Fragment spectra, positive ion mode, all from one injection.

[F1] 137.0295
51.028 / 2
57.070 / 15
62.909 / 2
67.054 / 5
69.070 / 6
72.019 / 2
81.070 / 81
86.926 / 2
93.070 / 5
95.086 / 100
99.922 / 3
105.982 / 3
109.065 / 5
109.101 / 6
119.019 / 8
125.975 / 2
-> Formula: undetermined. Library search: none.

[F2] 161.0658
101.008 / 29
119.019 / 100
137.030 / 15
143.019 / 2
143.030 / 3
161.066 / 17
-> Probably not a sample metabolite as such: magnesium adduct ion, MgC5H13O4+.

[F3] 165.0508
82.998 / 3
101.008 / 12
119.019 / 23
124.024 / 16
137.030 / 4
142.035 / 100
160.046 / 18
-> Probably not a sample metabolite as such: magnesium adduct ion, MgC6H9N2O2+.

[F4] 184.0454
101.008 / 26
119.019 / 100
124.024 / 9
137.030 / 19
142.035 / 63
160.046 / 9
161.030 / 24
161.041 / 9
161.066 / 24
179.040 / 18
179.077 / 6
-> Probably not a sample metabolite as such: magnesium adduct ion, MgC6H10NO4+.

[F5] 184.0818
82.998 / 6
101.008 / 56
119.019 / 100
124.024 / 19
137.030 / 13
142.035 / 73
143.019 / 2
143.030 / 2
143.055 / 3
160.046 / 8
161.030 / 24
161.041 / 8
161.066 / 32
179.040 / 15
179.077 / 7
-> Probably not a sample metabolite as such: magnesium adduct ion, MgC7H14NO3+.

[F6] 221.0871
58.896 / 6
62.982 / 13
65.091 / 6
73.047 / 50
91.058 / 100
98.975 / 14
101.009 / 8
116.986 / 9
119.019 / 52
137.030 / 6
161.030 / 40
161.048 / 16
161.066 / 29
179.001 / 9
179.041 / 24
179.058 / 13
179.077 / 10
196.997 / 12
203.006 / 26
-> Mass differences fit C2H2O to 179.077, C3H6 to 179.041, C2H4O2 to 161.066. Formula: undetermined. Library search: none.

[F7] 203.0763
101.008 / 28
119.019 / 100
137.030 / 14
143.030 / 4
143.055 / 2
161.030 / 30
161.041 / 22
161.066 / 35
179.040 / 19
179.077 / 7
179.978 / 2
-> Probably not a sample metabolite as such: magnesium adduct ion, MgC7H15O5+.

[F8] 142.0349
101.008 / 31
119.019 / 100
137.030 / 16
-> Probably not a sample metabolite as such: magnesium adduct ion, MgC4H8NO3+.

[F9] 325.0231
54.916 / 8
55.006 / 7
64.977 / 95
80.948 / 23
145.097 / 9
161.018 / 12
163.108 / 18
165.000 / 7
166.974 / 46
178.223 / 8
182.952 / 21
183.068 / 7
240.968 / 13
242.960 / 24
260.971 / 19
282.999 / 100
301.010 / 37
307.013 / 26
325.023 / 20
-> Mass differences fit H2O to 307.013. Formula: undetermined. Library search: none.

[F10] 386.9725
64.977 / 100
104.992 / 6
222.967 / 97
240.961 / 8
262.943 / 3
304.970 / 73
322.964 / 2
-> Likely inorganic or metal-containing ion.

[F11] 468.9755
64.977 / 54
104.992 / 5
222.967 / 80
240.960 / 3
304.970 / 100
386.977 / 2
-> Likely inorganic or metal-containing ion.

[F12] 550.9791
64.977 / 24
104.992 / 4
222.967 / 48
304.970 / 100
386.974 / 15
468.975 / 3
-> Likely inorganic or metal-containing ion.

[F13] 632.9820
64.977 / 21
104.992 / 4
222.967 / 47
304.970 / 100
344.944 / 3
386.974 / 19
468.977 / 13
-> Likely inorganic or metal-containing ion.

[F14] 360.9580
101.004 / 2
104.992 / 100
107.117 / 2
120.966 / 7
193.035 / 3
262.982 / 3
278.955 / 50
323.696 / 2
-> Likely inorganic or metal-containing ion.

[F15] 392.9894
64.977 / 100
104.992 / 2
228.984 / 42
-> Likely inorganic or metal-containing ion.
